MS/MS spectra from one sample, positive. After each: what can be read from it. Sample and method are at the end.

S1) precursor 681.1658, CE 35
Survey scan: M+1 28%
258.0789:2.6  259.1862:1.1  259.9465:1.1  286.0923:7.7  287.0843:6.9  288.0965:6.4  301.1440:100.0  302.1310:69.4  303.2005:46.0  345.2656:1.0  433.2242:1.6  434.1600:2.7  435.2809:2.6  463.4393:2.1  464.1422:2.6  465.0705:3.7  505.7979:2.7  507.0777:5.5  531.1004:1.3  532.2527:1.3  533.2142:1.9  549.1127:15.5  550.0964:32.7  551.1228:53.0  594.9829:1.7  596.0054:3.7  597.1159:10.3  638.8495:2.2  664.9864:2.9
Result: Ion formula probably C30H33O18+. A better scan would help confirm this. Retention time: 50.0 min.
Peak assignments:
301.1440 C18H21O4+
302.1310 C21H18O2+•
507.0777 C22H19O14+ (C8H14O4 lost)
550.0964 C24H22O15+•
551.1228 C21H27O17+ (C9H6O lost)

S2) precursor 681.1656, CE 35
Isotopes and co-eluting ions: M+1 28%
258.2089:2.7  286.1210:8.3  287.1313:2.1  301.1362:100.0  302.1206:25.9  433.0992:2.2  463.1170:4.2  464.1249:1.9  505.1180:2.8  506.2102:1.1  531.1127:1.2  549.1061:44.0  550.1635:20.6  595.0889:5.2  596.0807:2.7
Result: Ion formula probably C30H33O18+. A better scan would help confirm this. Some main peaks are unassigned, so the spectrum may be mixed. Retention time: 49.8 min.

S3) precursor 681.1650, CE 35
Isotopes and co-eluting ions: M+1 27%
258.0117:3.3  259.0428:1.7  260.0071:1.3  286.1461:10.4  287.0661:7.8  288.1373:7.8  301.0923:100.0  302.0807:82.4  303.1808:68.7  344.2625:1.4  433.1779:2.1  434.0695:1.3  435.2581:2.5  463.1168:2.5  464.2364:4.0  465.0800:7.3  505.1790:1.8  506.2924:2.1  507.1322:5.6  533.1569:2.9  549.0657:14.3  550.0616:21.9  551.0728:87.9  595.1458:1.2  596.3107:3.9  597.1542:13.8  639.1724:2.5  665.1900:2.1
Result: Ion formula probably C30H33O18+. A better scan would help confirm this. Retention time: 49.3 min.

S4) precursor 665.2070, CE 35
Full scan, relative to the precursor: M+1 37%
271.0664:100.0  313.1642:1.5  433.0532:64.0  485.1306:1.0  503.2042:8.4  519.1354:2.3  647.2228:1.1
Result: Ion formula probably C31H37O16+. Retention time: 49.9 min.
Peak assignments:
271.0664 C8H15O10+

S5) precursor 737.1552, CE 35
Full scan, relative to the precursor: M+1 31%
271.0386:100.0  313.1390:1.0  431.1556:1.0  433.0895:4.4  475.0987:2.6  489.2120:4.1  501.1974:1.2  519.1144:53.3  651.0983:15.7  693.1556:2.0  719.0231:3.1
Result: Candidate ion formulas, none certain: C26H34N4O19P+ 0.10. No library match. Retention time: 49.6 min.

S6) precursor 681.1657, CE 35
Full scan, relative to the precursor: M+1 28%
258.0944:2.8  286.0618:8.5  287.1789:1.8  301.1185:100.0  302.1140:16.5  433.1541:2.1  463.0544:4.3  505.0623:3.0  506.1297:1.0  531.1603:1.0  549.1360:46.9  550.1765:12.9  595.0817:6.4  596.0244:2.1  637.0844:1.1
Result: Ion formula probably C30H33O18+. A better scan would help confirm this. Some main peaks are unassigned, so the spectrum may be mixed. Retention time: 49.9 min.

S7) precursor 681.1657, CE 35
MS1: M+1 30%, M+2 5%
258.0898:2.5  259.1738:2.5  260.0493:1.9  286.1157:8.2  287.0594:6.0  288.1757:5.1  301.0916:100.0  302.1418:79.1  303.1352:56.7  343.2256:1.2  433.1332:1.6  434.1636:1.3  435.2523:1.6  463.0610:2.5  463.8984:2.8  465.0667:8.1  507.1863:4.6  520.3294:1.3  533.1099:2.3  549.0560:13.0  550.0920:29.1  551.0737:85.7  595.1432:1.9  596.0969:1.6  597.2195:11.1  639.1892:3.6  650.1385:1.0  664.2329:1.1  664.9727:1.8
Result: Ion formula probably C30H33O18+. A better scan would help confirm this. Retention time: 49.9 min.

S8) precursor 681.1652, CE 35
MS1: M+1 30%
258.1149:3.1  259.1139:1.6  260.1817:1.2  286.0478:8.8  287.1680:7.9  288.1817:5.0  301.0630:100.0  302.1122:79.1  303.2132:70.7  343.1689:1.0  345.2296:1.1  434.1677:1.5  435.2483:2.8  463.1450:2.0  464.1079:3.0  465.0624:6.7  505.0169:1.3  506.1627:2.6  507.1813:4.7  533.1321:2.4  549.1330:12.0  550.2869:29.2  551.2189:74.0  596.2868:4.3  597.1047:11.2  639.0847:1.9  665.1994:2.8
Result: Ion formula probably C30H33O18+. A better scan would help confirm this. Retention time: 49.4 min.

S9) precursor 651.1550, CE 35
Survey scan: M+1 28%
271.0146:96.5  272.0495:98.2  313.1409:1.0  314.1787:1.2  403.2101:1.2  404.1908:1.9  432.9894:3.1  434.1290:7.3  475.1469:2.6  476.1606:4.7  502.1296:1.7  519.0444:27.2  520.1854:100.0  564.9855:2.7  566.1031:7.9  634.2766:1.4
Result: Candidate ion formulas, none certain: C21H37N2O17P2+ 0.26. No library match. Retention time: 49.6 min.

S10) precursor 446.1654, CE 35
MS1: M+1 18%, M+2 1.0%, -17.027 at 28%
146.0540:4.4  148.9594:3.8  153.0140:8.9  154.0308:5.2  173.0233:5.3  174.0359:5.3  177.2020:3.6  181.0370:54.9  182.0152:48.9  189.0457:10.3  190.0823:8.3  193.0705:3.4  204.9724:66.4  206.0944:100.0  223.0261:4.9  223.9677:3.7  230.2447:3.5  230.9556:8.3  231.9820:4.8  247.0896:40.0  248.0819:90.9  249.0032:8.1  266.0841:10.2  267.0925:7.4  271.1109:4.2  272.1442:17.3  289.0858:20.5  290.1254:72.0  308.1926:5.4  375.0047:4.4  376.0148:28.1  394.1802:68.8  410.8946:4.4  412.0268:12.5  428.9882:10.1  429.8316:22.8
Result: Candidate ion formulas, none certain: C16H30N3NaO8P+ 0.29. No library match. Retention time: 49.3 min.

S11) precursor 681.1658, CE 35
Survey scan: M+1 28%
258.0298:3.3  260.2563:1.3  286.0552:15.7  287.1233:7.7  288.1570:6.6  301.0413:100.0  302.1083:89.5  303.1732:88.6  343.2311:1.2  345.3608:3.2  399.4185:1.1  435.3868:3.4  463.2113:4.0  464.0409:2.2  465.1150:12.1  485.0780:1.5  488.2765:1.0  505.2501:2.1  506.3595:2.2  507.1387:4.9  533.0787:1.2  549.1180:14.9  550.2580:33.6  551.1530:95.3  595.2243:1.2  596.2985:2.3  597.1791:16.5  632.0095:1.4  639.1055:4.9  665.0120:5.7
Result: Ion formula probably C30H33O18+. A better scan would help confirm this. Retention time: 49.9 min.
Peak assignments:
301.0413 C8H13O12+
302.1083 C24H14+•
303.1732 C22H23O+
551.1530 C29H27O11+ (CH6O7 lost)
597.1791 C27H33O15+ (C3O3 lost)

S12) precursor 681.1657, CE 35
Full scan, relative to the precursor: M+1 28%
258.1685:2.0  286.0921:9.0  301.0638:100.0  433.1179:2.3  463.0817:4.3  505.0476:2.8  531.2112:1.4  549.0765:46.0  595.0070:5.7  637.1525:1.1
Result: Ion formula probably C30H33O18+. A better scan would help confirm this. Retention time: 49.9 min.

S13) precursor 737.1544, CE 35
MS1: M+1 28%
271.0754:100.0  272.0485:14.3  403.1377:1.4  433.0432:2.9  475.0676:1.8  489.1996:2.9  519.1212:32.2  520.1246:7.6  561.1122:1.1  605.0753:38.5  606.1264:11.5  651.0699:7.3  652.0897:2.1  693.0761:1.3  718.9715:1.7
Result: Candidate ion formulas, none certain: C26H34N4O19P+ 0.08. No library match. Retention time: 50.2 min.

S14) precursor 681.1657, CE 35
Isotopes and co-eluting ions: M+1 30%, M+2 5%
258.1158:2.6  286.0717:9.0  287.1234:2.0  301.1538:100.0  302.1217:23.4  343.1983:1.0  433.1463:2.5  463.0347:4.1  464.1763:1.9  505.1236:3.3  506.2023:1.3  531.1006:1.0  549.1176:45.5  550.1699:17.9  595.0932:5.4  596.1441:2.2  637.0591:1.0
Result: Ion formula probably C30H33O18+. A better scan would help confirm this. Some main peaks are unassigned, so the spectrum may be mixed. Retention time: 49.9 min.

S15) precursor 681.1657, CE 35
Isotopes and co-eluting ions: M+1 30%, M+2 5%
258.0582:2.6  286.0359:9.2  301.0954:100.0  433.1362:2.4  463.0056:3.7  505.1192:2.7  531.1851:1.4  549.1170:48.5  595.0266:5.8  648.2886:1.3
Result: Ion formula probably C30H33O18+. A better scan would help confirm this. Some main peaks are unassigned, so the spectrum may be mixed. Retention time: 49.9 min.

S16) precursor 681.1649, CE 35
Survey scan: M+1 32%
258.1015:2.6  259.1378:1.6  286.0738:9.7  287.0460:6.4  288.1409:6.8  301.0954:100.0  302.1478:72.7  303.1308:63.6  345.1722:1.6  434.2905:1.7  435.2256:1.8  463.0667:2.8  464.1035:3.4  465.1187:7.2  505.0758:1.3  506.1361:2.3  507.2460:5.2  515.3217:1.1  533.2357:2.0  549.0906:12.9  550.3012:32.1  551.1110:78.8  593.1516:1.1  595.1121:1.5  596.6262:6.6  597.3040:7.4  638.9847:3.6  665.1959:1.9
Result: Ion formula probably C30H33O18+. A better scan would help confirm this. Some main peaks are unassigned, so the spectrum may be mixed. Retention time: 49.3 min.

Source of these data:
Listed for the study as a whole: Petroselinum crispum, blank sample
Mass spectrometer: LTQ-FT (Thermo Fisher Scientific)
Run details: organism: Petroselinum crispum; tissue: shoot; cultivar: Paramount; treatment: greenhouse grown
Project: LC-MS analysis of parsley
